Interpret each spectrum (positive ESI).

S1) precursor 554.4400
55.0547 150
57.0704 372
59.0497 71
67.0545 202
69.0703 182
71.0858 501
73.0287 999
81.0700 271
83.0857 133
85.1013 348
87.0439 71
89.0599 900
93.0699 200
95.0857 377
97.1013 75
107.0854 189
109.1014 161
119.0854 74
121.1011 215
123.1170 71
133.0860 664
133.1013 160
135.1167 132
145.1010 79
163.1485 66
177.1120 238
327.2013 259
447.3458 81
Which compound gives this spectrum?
Small ions: 163.1485 C12H19+, 145.1010 C11H13+, 135.1167 C10H15+, 133.1013 C10H13+, 123.1170 C9H15+, 121.1011 C9H13+, 119.0854 C9H11+, 109.1014 C8H13+, 107.0854 C8H11+, 97.1013 C7H13+, 95.0857 C7H11+, 93.0699 C7H9+, 89.0599 C4H9O2+, 87.0439 C4H7O2+, 85.1013 C6H13+, 83.0857 C6H11+, 81.0700 C6H9+, 73.0287 C3H5O2+, 71.0858 C5H11+, 69.0703 C5H9+, 67.0545 C5H7+, 59.0497 C3H7O+, 57.0704 C4H9+, 55.0547 C4H7+. Commonly read as 89.0599 (polyethylene glycol unit), though other structures fit. Elutes at 338 s.

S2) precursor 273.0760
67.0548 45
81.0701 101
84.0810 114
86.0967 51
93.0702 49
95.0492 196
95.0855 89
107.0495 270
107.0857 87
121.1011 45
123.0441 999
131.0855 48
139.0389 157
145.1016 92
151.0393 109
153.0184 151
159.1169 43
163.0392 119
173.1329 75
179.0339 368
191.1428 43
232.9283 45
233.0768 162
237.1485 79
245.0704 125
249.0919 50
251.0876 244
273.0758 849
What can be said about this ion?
Small ions: 86.0967 C5H12N+, 84.0810 C5H10N+. Elutes at 164 s.

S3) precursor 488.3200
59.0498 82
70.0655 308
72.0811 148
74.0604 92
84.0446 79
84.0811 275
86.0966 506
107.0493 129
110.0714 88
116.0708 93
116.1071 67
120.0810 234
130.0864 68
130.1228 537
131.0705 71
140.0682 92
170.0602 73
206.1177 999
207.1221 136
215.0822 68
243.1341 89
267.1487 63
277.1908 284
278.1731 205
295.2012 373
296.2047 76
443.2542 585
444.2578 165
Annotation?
Small ions: 120.0810 C8H10N+, 116.0708 C5H10NO2+, 86.0966 C5H12N+, 84.0811 C5H10N+, 84.0446 C4H6NO+, 74.0604 C3H8NO+, 72.0811 C4H10N+, 70.0655 C4H8N+, 59.0498 C3H7O+. Commonly read as 120.0810 (phenylalanine immonium), 86.0966 (leucine or isoleucine immonium), 84.0811 (lysine or pipecolate immonium), though other structures fit. Elutes at 167 s.

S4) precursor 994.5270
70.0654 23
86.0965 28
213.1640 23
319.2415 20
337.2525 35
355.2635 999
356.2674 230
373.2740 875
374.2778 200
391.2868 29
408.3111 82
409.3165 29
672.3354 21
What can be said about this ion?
Ion formula probably C48H84NO16S2+. This ion alone may not settle the call. Confidence 0.85. Elutes at 225 s.
Assigned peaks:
- 355.2635 C24H35O2+
- 373.2740 C24H37O3+
- 408.3111 C24H42NO4+

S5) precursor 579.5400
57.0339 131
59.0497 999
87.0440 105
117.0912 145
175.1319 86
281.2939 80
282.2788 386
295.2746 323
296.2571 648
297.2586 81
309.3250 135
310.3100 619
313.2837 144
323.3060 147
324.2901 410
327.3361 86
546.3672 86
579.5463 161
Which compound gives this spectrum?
Small ions: 87.0440 C4H7O2+, 59.0497 C3H7O+, 57.0339 C3H5O+. Elutes at 395 s.

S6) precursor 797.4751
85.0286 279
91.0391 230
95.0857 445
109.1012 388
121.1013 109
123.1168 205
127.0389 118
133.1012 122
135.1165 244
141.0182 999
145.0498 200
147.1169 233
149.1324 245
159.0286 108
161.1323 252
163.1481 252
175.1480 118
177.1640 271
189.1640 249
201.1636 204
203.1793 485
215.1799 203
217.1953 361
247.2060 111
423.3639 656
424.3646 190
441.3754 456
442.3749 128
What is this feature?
[M+H]+ of C42H68O14; a weak lead is Soyasaponin III, CC1(C)CC(O)C2(C)CCC3(C)C(=CCC4C5(C)CCC(OC6OC(C(=O)O)C(O)C(O)C6OC6OC(CO)C(O)C(O)C6O)C(C)(CO)C5CCC43C)C2C1 or something close to it. Confidence 0.64. Elutes at 266 s.
Chance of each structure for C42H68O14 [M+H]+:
- Soyasaponin III, CC1(C)CC(O)C2(C)CCC3(C)C(=CCC4C5(C)CCC(OC6OC(C(=O)O)C(O)C(O)C6OC6OC(CO)C(O)C(O)C6O)C(C)(CO)C5CCC43C)C2C1 (64%)
- CC1(C)CC2C3=CCC4C5(C)CCC(OC6OC(C(=O)O)C(O)C(O)C6OC6OC(CO)C(O)C(O)C6O)C(C)(CO)C5CCC4(C)C3(C)CCC2(C)CC1O (7%)
- none of these (29%)
Assigned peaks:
- 85.0286 C4H5O2+
- 91.0391 C3H7O3+
- 95.0857 C7H11+
- 109.1012 C8H13+
- 121.1013 C9H13+
- 123.1168 C9H15+
- 127.0389 C6H7O3+
- 133.1012 C10H13+
- 135.1165 C10H15+
- 141.0182 C6H5O4+
- 145.0498 C6H9O4+
- 147.1169 C11H15+
- 149.1324 C11H17+
- 159.0286 C6H7O5+
- 161.1323 C12H17+
- 163.1481 C12H19+
- 175.1480 C13H19+
- 177.1640 C13H21+
- 189.1640 C14H21+
- 201.1636 C15H21+
- 203.1793 C15H23+
- 215.1799 C16H23+
- 217.1953 C16H25+
- 247.2060 C17H27O+
- 423.3639 C30H47O+
- 441.3754 C30H49O2+

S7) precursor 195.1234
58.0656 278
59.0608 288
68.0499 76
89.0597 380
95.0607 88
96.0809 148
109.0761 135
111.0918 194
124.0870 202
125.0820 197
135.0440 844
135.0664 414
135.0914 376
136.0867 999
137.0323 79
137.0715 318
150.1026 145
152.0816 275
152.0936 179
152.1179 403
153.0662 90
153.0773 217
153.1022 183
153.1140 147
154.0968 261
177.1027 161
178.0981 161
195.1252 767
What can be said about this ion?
Ion formula probably C9H15N4O+. A better scan would help confirm this. Confidence 0.52. Elutes at 457 s.
Assigned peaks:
- 58.0656 C3H8N+
- 59.0608 C2H7N2+
- 68.0499 C4H6N+
- 95.0607 C5H7N2+
- 96.0809 C6H10N+ (C3H5N3O lost)
- 109.0761 C6H9N2+ (C3H6N2O lost)
- 111.0918 C6H11N2+ (C3H4N2O lost)
- 124.0870 C6H10N3+ (C3H5NO lost)
- 125.0820 C5H9N4+ (C4H6O lost)
- 135.0664 C6H7N4+ (C3H8O lost)
- 135.0914 C8H11N2+ (CH4N2O lost)
- 136.0867 C7H10N3+ (C2H5NO lost)
- 137.0715 C7H9N2O+ (C2H6N2 lost)
- 150.1026 C8H12N3+ (CH3NO lost)
- 152.0816 C7H10N3O+ (C2H5N lost)
- 152.0936 C8H12N2O+•
- 152.1179 C8H14N3+ (HNCO lost)
- 153.0773 C6H9N4O+ (C3H6 lost)
- 153.1022 C8H13N2O+ (CH2N2 lost)
- 153.1140 C7H13N4+ (C2H2O lost)
- 154.0968 C7H12N3O+ (C2H3N lost)
- 178.0981 C9H12N3O+ (NH3 lost)
- 195.1252 C9H15N4O+ (precursor)

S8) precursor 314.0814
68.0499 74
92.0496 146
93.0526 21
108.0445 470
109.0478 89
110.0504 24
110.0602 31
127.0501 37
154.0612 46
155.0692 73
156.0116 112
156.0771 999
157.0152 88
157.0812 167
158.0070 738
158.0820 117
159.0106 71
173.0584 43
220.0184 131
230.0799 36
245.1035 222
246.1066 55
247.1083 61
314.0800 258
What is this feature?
Small ions: 158.0820 C7H12NO3+, 92.0496 C6H6N+, 68.0499 C4H6N+. Elutes at 186 s.

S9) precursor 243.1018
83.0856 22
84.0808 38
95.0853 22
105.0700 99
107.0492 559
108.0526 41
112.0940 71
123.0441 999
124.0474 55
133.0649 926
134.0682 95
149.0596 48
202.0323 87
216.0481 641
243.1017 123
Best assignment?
[M+H]+ of C15H14O3, probably Equol, Oc1ccc(C2COc3cc(O)ccc3C2)cc1. Class: Isoflavonoids. Confidence 0.88. Elutes at 217 s.
Chance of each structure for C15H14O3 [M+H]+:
- Equol, Oc1ccc(C2COc3cc(O)ccc3C2)cc1 (88%)
- none of these (12%)
Assigned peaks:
- 105.0700 C8H9+
- 107.0492 C7H7O+ hydroxybenzyl
- 123.0441 C7H7O2+
- 133.0649 C9H9O+
- 149.0596 C9H9O2+ (piece *C1COc2cc(O)ccc2C1)
- 243.1017 C15H15O3+ (precursor)

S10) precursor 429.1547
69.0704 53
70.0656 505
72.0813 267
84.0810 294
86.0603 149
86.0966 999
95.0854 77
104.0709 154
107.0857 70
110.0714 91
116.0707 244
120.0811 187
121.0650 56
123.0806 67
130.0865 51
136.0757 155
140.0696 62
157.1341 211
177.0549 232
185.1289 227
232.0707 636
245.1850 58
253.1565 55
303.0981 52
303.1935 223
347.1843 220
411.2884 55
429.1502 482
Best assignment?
Small ions: 157.1341 C8H17N2O+, 120.0811 C8H10N+, 116.0707 C5H10NO2+, 107.0857 C8H11+, 104.0709 C4H10NO2+, 95.0854 C7H11+, 86.0966 C5H12N+, 86.0603 C4H8NO+, 84.0810 C5H10N+, 72.0813 C4H10N+, 70.0656 C4H8N+, 69.0704 C5H9+. Commonly read as 120.0811 (phenylalanine immonium), 86.0966 (leucine or isoleucine immonium), 84.0810 (lysine or pipecolate immonium), though other structures fit. Elutes at 166 s.

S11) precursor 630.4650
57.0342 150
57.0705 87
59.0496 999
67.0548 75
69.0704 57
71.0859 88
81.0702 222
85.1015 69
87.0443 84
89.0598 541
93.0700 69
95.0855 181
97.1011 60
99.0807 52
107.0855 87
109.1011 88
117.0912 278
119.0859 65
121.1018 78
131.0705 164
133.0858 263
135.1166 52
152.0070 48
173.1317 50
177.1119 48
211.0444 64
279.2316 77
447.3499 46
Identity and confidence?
Small ions: 135.1166 C10H15+, 121.1018 C9H13+, 119.0859 C9H11+, 109.1011 C8H13+, 107.0855 C8H11+, 97.1011 C7H13+, 95.0855 C7H11+, 93.0700 C7H9+, 89.0598 C4H9O2+, 87.0443 C4H7O2+, 85.1015 C6H13+, 81.0702 C6H9+, 71.0859 C5H11+, 69.0704 C5H9+, 67.0548 C5H7+, 59.0496 C3H7O+, 57.0705 C4H9+, 57.0342 C3H5O+. Commonly read as 89.0598 (polyethylene glycol unit), though other structures fit. Elutes at 321 s.

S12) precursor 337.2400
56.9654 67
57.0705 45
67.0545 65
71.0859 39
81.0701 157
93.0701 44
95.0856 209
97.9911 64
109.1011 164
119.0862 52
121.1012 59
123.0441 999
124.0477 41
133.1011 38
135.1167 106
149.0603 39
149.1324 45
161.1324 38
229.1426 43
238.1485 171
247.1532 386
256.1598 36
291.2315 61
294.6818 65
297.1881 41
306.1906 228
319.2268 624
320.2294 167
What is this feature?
Small ions: 135.1167 C10H15+, 121.1012 C9H13+, 119.0862 C9H11+, 109.1011 C8H13+, 95.0856 C7H11+, 81.0701 C6H9+, 67.0545 C5H7+. Elutes at 303 s.

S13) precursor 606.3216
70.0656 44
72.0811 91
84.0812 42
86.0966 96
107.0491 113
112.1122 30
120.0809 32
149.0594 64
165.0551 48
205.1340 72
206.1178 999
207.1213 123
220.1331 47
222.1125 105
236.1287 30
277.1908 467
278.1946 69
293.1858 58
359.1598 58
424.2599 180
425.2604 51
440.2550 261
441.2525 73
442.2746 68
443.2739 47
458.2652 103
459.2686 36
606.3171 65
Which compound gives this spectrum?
Ion formula probably C34H44N3O7+. Confidence 0.62. Elutes at 187 s.
Chance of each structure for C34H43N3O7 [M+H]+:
- O=C(CCc1ccc(O)cc1)NCCCCN(CCCNC(=O)CCc1ccc(O)cc1)C(=O)CCc1ccc(O)c(O)c1 (in silico) (6%)
- O=C(CCc1ccc(O)c(O)c1)NCCCCN(CCCNC(=O)CCc1ccc(O)cc1)C(=O)CCc1ccc(O)cc1 (in silico) (4%)
- none of these (90%)
Assigned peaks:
- 70.0656 C4H8N+
- 72.0811 C4H10N+
- 84.0812 C5H10N+
- 86.0966 C5H12N+
- 107.0491 C7H7O+
- 149.0594 C9H9O2+
- 165.0551 C9H9O3+
- 205.1340 C12H17N2O+
- 206.1178 C12H16NO2+
- 220.1331 C13H18NO2+
- 222.1125 C12H16NO3+
- 277.1908 C16H25N2O2+
- 293.1858 C16H25N2O3+
- 359.1598 C19H23N2O5+
- 424.2599 C25H34N3O3+
- 440.2550 C25H34N3O4+
- 441.2525 C29H33N2O2+
- 442.2746 C30H36NO2+
- 458.2652 C25H36N3O5+
- 606.3171 C34H44N3O7+ (precursor)

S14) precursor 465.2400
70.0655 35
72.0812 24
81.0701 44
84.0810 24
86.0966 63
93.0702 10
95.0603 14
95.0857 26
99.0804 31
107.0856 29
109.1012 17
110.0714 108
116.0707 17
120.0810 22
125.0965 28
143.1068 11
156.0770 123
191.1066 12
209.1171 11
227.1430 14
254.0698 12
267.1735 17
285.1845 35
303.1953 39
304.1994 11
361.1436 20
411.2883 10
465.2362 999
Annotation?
Small ions: 120.0810 C8H10N+, 116.0707 C5H10NO2+, 109.1012 C8H13+, 107.0856 C8H11+, 95.0857 C7H11+, 95.0603 C5H7N2+, 93.0702 C7H9+, 86.0966 C5H12N+, 84.0810 C5H10N+, 81.0701 C6H9+, 72.0812 C4H10N+, 70.0655 C4H8N+. Commonly read as 120.0810 (phenylalanine immonium), 86.0966 (leucine or isoleucine immonium), 84.0810 (lysine or pipecolate immonium), though other structures fit. Elutes at 166 s.

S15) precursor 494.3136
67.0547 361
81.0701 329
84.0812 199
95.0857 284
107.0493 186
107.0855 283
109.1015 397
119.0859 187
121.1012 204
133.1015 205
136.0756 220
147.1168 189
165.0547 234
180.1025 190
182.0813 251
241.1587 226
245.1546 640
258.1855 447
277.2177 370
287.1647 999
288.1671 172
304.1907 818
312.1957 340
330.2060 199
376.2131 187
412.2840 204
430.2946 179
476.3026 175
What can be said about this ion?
C27H44NO7+; most likely C27H43NO7 as [M+H]+. No structure assigned. A better scan would help confirm this. Confidence 0.77. Elutes at 214 s.
Assigned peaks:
- 67.0547 C5H7+
- 81.0701 C6H9+
- 84.0812 C5H10N+
- 95.0857 C7H11+
- 107.0493 C7H7O+
- 107.0855 C8H11+
- 109.1015 C8H13+
- 119.0859 C9H11+
- 121.1012 C9H13+
- 133.1015 C10H13+
- 136.0756 C8H10NO+
- 147.1168 C11H15+
- 165.0547 C9H9O3+
- 180.1025 C10H14NO2+
- 182.0813 C9H12NO3+
- 241.1587 C17H21O+
- 245.1546 C16H21O2+
- 258.1855 C17H24NO+
- 277.2177 C18H29O2+
- 287.1647 C18H23O3+
- 304.1907 C18H26NO3+
- 330.2060 C20H28NO3+
- 376.2131 C21H30NO5+
- 412.2840 C26H38NO3+ (CH6O4 lost)
- 430.2946 C26H40NO4+ (CH2O2 + H2O lost)
- 476.3026 C27H42NO6+ (H2O lost)

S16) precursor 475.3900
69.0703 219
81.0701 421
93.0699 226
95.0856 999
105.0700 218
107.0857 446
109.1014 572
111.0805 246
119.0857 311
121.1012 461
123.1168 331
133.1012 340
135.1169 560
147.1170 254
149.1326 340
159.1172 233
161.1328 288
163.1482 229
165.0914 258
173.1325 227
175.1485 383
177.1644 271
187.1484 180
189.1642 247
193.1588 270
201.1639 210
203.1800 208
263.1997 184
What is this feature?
Formula candidates: C29H51N2O3+ (score 0.68, explains 100%); C34H51O+ (score 0.24, explains 96%). The first would be C29H50N2O3 as [M+H]+. Under C29H51N2O3+: fragment formulas: 263.1997 C17H27O2+, 203.1800 C15H23+, 201.1639 C15H21+, 193.1588 C13H21O+, 189.1642 C14H21+, 187.1484 C14H19+, 177.1644 C13H21+, 175.1485 C13H19+, 173.1325 C13H17+, 165.0914 C10H13O2+, 163.1482 C12H19+, 161.1328 C12H17+, 159.1172 C12H15+, 149.1326 C11H17+, 147.1170 C11H15+, 135.1169 C10H15+, 133.1012 C10H13+, 123.1168 C9H15+, 121.1012 C9H13+, 119.0857 C9H11+, 111.0805 C7H11O+, 109.1014 C8H13+, 107.0857 C8H11+, 105.0700 C8H9+, 95.0856 C7H11+, 93.0699 C7H9+, 81.0701 C6H9+, 69.0703 C5H9+. Elutes at 309 s.

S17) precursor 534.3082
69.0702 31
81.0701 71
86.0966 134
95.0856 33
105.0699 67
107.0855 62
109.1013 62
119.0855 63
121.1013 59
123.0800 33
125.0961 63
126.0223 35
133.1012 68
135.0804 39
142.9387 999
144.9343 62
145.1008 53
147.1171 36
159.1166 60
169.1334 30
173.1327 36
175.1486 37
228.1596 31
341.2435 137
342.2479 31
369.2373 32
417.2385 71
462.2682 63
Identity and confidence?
Small ions: 159.1166 C12H15+, 145.1008 C11H13+, 133.1012 C10H13+, 121.1013 C9H13+, 119.0855 C9H11+, 109.1013 C8H13+, 107.0855 C8H11+, 105.0699 C8H9+, 86.0966 C5H12N+, 81.0701 C6H9+. Elutes at 224 s.

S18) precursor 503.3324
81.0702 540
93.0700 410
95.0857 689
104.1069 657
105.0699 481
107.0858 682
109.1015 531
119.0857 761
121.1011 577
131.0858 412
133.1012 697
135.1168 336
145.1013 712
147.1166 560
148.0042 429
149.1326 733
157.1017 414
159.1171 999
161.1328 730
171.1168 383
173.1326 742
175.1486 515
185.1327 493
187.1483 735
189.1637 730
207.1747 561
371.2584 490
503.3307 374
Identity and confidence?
Formula candidates: C25H47N2O8+ (score 0.17, explains 100%). Small ions: 173.1326 C13H17+, 171.1168 C13H15+, 161.1328 C12H17+, 159.1171 C12H15+, 157.1017 C12H13+, 149.1326 C11H17+, 147.1166 C11H15+, 145.1013 C11H13+, 135.1168 C10H15+, 133.1012 C10H13+, 131.0858 C10H11+, 121.1011 C9H13+, 119.0857 C9H11+, 109.1015 C8H13+, 107.0858 C8H11+, 105.0699 C8H9+, 104.1069 C5H14NO+, 95.0857 C7H11+, 93.0700 C7H9+, 81.0702 C6H9+. Commonly read as 104.1069 (choline), though other structures fit. Elutes at 222 s.

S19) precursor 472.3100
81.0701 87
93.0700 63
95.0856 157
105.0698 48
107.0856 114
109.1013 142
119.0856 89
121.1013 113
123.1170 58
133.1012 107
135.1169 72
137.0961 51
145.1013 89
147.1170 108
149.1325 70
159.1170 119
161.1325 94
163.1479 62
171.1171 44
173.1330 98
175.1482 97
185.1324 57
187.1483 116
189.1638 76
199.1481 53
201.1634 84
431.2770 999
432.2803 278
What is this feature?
Small ions: 173.1330 C13H17+, 163.1479 C12H19+, 161.1325 C12H17+, 159.1170 C12H15+, 149.1325 C11H17+, 147.1170 C11H15+, 145.1013 C11H13+, 135.1169 C10H15+, 133.1012 C10H13+, 123.1170 C9H15+, 121.1013 C9H13+, 119.0856 C9H11+, 109.1013 C8H13+, 107.0856 C8H11+, 95.0856 C7H11+, 93.0700 C7H9+, 81.0701 C6H9+. Elutes at 243 s.

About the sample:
Species: Mus musculus
Mass spectrometer: Q Exactive
Preparation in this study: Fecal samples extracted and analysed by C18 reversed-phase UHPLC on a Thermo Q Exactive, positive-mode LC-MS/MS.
Medium: regular chow diet
Latitude and longitude as deposited: 42.06 N, 87.67 W
Time: day 4 of sleep disruption
Strain: C57BL/6N
Treatment: control (no sleep disruption)
Material: feces
Method: C18 RP UHPLC, Q Exactive, positive mode
Project: ONR MouseStudy
MassIVE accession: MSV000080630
